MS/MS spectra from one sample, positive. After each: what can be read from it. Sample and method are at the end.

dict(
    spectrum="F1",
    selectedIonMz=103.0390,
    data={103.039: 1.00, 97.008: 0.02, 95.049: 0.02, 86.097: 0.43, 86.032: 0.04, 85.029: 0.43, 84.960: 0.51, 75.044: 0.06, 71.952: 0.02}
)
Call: Neutral losses: H2O to 85.029, CO to 75.044. By mass alone: 85.029 C4H5O2+, 75.044 C3H7O2+. No formula scored well. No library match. tR 6.2 min.

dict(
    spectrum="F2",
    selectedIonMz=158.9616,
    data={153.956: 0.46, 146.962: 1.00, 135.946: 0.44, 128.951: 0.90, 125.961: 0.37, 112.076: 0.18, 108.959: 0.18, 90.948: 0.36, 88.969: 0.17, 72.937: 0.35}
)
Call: Reads as inorganic or metal-containing ion. tR 6.3 min.

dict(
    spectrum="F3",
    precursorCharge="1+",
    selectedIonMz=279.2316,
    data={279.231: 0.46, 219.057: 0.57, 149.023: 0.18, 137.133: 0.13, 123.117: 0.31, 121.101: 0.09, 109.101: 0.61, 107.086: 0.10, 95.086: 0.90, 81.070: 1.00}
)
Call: The ion is C18H31O2+. Likely class: Fatty Acyls. tR 6.2 min.
Peak assignments: 279.231: C18H31O2+ precursor; 137.133: C10H17+ (loss of C8H14O2); 123.117: C9H15+ (loss of C9H16O2); 121.101: C9H13+ (loss of C9H18O2); 109.101: C8H13+ (loss of C10H18O2); 107.086: C8H11+ (loss of C10H20O2); 95.086: C7H11+ (loss of C11H20O2); 81.070: C6H9+ (loss of C12H22O2)

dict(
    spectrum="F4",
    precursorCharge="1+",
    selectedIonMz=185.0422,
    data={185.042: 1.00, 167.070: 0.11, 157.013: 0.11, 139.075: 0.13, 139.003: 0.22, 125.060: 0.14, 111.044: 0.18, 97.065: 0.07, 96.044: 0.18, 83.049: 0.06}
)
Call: By mass alone: 83.049 C5H7O+. No formula scored well. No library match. tR 6.2 min.

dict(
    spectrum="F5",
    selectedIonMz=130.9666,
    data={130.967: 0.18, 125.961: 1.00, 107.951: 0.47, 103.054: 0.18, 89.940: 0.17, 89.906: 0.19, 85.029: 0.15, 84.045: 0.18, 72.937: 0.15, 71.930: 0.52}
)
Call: Reads as inorganic or metal-containing ion. tR 6.3 min.

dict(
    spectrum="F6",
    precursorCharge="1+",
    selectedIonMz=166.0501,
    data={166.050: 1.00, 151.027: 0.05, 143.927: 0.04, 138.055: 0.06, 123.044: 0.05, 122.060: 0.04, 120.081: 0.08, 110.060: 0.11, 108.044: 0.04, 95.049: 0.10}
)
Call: Likely formula C8H7NO3 ([M+H]+, ion C8H8NO3+). tR 6.4 min.
Peak assignments: 166.050: C8H8NO3+ precursor; 151.027: C7H5NO3+•; 138.055: C7H8NO2+ (loss of CO); 123.044: C7H7O2+ (loss of HNCO); 122.060: C7H8NO+ (loss of CO2); 110.060: C6H8NO+ (loss of C2O2); 108.044: C6H6NO+ (loss of C2H2O2); 95.049: C6H7O+ (loss of C2HNO2)
Possible structures for C8H7NO3 [M+H]+ (probability): Coixol, COc1ccc2nc(O)oc2c1 45%; 5-methoxy-3H-1,3-benzoxazol-2-one, COc1ccc2oc(=O)[nH]c2c1 11%; not listed 44%

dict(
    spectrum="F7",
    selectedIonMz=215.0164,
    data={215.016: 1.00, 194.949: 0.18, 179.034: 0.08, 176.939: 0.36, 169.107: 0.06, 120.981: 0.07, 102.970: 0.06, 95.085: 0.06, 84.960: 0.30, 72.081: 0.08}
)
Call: Reads as inorganic or metal-containing ion. tR 6.4 min.

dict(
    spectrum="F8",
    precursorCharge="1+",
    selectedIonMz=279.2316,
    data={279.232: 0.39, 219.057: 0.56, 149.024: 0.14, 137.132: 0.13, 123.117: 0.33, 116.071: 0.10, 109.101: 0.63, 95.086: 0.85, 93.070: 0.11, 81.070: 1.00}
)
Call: The ion is C18H31O2+. Likely class: Fatty Acyls. tR 6.4 min.
Peak assignments: 279.232: C18H31O2+ precursor; 137.132: C10H17+ (loss of C8H14O2); 123.117: C9H15+ (loss of C9H16O2); 109.101: C8H13+ (loss of C10H18O2); 95.086: C7H11+ (loss of C11H20O2); 93.070: C7H9+ (loss of C11H22O2); 81.070: C6H9+ (loss of C12H22O2)

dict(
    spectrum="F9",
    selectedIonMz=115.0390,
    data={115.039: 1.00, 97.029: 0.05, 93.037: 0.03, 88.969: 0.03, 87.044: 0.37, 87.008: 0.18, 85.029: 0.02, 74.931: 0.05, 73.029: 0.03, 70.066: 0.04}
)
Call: Neutral losses: H2O to 97.029, CO to 87.044, C2H4 to 87.008. By mass alone: 97.029 C5H5O2+, 87.044 C4H7O2+, 87.008 C3H3O3+, 85.029 C4H5O2+, 73.029 C3H5O2+. No formula scored well. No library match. tR 6.4 min.

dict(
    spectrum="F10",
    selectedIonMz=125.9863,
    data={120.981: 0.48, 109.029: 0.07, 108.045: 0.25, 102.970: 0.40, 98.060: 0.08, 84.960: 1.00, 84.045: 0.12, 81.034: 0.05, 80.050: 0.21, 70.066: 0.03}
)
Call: Reads as calcium adduct ion (CaC3H4NO2+). tR 6.4 min.

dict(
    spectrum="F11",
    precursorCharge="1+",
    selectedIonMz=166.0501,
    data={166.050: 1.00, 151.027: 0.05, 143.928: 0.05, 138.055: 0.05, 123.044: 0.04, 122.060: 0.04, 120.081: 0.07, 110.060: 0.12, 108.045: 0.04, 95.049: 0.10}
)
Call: Likely formula C8H7NO3 ([M+H]+, ion C8H8NO3+). tR 6.3 min.
Peak assignments: 166.050: C8H8NO3+ precursor; 151.027: C7H5NO3+•; 138.055: C7H8NO2+ (loss of CO); 123.044: C7H7O2+ (loss of HNCO); 122.060: C7H8NO+ (loss of CO2); 110.060: C6H8NO+ (loss of C2O2); 108.045: C6H6NO+ (loss of C2H2O2); 95.049: C6H7O+ (loss of C2HNO2)
Possible structures for C8H7NO3 [M+H]+ (probability): Coixol, COc1ccc2nc(O)oc2c1 45%; 5-methoxy-3H-1,3-benzoxazol-2-one, COc1ccc2oc(=O)[nH]c2c1 11%; not listed 44%

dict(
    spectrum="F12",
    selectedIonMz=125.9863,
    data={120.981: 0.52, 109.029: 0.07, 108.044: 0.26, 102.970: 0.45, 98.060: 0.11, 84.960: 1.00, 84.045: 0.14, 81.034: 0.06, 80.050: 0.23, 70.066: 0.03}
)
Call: Reads as calcium adduct ion (CaC3H4NO2+). tR 6.2 min.

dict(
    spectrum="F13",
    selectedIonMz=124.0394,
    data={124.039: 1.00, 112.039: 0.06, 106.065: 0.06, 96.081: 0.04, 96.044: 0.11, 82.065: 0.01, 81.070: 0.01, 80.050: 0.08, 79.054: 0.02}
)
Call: Likely formula C6H5NO2 ([M+H]+, ion C6H6NO2+). tR 6.3 min.
Peak assignments: 124.039: C6H6NO2+ precursor; 96.044: C5H6NO+ (loss of CO); 80.050: C5H6N+ (loss of CO2)

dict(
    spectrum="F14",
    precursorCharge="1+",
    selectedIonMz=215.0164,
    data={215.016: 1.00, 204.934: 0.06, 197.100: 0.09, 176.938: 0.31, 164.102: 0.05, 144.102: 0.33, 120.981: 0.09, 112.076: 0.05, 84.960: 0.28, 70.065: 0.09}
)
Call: No formula scored well. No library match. tR 6.2 min.

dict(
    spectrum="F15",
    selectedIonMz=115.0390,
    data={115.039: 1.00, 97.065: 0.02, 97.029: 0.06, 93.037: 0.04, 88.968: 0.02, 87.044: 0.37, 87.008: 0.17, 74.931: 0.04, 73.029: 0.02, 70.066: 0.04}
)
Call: Neutral losses: H2O to 97.029, CO to 87.044, C2H4 to 87.008. By mass alone: 97.029 C5H5O2+, 87.044 C4H7O2+, 87.008 C3H3O3+, 73.029 C3H5O2+. No formula scored well. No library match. tR 6.2 min.

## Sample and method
Organism listed for the study: Solanum lycopersicum
Instrument: Q Exactive
Study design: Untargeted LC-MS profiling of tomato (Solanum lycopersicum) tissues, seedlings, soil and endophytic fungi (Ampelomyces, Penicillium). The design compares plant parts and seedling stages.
Material: soil
Extract: methanol-water (1:1)
Method: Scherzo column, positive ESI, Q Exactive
Title: Tomato Endophyte Positive Mode
Accession: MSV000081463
